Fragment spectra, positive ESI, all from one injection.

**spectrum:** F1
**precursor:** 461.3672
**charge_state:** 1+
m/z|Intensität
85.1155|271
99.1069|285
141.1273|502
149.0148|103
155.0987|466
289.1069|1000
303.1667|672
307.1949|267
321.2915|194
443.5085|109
Tentative composition C29H49O4+. A better scan would help confirm this. Some main peaks are unassigned, so the spectrum may be mixed. Observed at 61.2 min.

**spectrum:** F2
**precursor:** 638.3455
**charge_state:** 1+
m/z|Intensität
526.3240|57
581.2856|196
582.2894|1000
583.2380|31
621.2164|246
Formula candidates: C29H52NO14+, score 0.11. Observed at 61.5 min.

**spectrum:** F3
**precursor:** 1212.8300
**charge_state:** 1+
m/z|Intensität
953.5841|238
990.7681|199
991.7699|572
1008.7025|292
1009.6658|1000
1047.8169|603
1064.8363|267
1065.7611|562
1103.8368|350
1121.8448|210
Tentative composition C61H109N11NaO12+. The selected precursor is its M+2 isotope peak. Observed at 61.5 min.

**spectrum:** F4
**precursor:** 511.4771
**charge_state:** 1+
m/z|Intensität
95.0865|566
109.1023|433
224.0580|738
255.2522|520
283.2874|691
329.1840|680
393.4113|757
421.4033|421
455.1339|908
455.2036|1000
Tentative composition C32H63O4+. A better scan would help confirm this. Observed at 61.7 min.

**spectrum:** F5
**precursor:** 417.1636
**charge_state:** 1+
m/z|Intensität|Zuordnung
117.0112|917|
147.0220|210|C5H8O3P+
147.1184|108|C11H15+
165.0327|231|
210.9939|64|C5H9O5P2+
229.0047|160|C5H11O6P2+
305.0368|87|C11H15O6P2+
361.1001|323|C15H23O6P2+ (loss of C4H8)
387.1519|72|C18H29O5P2+ (loss of CH2O)
417.1629|1000|precursor
Tentatively CC(C)(C)c1ccc(OP2OCC3(COP(O)OC3)CO2)c(C(C)(C)C)c1 or a related isomer (C19H30O6P2, [M+H]+). Observed at 61.1 min.
Structure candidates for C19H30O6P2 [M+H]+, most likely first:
- CC(C)(C)c1ccc(OP2OCC3(COP(O)OC3)CO2)c(C(C)(C)C)c1, p=35%
- CC(C)(C)c1cccc(C(C)(C)C)c1OP1OCC2(COP(O)OC2)CO1 (in silico), p=3%
- other, p=62%

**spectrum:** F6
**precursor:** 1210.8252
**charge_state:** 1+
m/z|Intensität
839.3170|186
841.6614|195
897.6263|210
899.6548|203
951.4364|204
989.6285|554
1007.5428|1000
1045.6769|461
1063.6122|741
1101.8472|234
Tentative composition C61H109N11NaO12+. A better scan would help confirm this. Observed at 61.4 min.

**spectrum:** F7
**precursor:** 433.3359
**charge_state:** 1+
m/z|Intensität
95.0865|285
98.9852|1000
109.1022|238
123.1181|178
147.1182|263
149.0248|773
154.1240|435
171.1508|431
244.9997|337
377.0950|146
By mass alone: 147.1182 C11H15+, 123.1181 C9H15+, 109.1022 C8H13+, 95.0865 C7H11+. Observed at 61.6 min.

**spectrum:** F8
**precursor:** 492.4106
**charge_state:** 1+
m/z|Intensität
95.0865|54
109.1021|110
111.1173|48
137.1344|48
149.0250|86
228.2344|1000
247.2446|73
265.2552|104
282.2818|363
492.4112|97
By mass alone: 95.0865 C7H11+. Formula candidates: C30H54NO4+, score 0.37. Observed at 61.5 min.

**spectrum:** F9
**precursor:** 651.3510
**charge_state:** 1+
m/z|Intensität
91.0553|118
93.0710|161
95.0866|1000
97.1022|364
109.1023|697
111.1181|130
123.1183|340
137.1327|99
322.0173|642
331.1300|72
By mass alone: 123.1183 C9H15+, 111.1181 C8H15+, 109.1023 C8H13+, 97.1022 C7H13+, 95.0866 C7H11+, 93.0710 C7H9+, 91.0553 C7H7+. Observed at 61.4 min.

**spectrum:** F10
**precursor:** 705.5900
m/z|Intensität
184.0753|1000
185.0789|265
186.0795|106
Formula candidates: C39H82N2O6P+, score 0.10. Observed at 61.3 min.

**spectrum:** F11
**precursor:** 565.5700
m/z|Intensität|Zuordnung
281.3065|881|
282.2600|193|
299.3347|301|C20H43O+
309.3401|1000|
310.3170|179|
327.3434|335|
509.2144|102|
547.5594|255|C36H71N2O+ (loss of H2O)
548.5189|30|
Tentatively N-[2-(hexadecanoylamino)ethyl]octadecanamide, CCCCCCCCCCCCCCCCCC(=O)NCCNC(=O)CCCCCCCCCCCCCCC or a related isomer (C36H72N2O2, [M+H]+). A better scan would help confirm this. Observed at 61.7 min.
Structure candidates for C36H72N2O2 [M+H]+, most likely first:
- N-[2-(hexadecanoylamino)ethyl]octadecanamide, CCCCCCCCCCCCCCCCCC(=O)NCCNC(=O)CCCCCCCCCCCCCCC, p=69%
- other, p=31%

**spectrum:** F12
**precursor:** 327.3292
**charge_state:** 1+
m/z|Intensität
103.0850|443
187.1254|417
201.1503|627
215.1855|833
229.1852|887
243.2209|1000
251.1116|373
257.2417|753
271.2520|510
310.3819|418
The ion is C21H43O2+. A better scan would help confirm this. Some main peaks are unassigned, so the spectrum may be mixed. Observed at 61.6 min.

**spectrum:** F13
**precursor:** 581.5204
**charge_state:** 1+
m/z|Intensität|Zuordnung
95.0866|162|C7H11+
109.1024|162|C8H13+
391.3976|188|C27H51O+
401.3821|245|
417.3774|189|
419.3930|1000|C28H51O2+
455.4142|592|C28H55O4+
491.4507|207|C32H59O3+ (loss of C4H10O2)
509.4620|527|C32H61O4+ (loss of C4H8O)
525.1852|168|
Tentative composition C36H69O5+. Observed at 61.2 min.

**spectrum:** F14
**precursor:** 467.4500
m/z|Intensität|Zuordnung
95.0865|1000|C7H11+
97.1022|296|C7H13+
109.1023|720|C8H13+
111.1182|154|C8H15+
123.1181|365|C9H15+
137.1336|229|C10H17+
155.1443|313|C10H19O+
183.1758|257|C12H23O+
200.2028|169|
256.2664|164|
Tentative composition C30H59O3+. A better scan would help confirm this. Observed at 61.5 min.

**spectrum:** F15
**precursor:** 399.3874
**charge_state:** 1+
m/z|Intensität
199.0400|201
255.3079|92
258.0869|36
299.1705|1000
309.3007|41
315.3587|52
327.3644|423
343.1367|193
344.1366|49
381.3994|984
Tentative composition C25H51O3+. Another ion of the same compound would help confirm this. Some main peaks are unassigned, so the spectrum may be mixed. Observed at 61.6 min.

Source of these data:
Organism: Mus musculus
MS platform: LTQ Orbitrap Velos
Preparation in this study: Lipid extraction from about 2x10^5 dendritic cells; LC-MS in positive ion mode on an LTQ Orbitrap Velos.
Time: 0 h
Material: dendritic cells
Method: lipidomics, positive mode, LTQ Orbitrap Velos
Treatment: untreated
Project: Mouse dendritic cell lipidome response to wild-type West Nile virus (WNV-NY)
Tags: omics, proteomics, West Nile virus
